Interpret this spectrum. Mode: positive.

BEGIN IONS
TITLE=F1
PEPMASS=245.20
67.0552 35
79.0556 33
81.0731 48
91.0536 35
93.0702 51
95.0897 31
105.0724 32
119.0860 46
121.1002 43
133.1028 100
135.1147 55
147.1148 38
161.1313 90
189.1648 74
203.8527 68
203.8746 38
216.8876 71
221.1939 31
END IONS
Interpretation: Reads as inorganic or metal-containing ion. This scan alone may not settle the call. Confidence 0.78. tR 1080 s.

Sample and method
Species: Mus musculus
Acquired on: ABI Sciex 5600 TripleTOF
Study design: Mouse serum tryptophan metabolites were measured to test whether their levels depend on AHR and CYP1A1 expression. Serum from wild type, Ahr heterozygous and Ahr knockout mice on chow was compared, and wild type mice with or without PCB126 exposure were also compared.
Sample metadata: material: serum; genotype: Ahr knockout (Ahr-/-); treatment: none (chow diet); chromatography: Reversed phase; ACQUITY UPLC BEH C18 (100 x 2.1mm,1.7um)
Dataset: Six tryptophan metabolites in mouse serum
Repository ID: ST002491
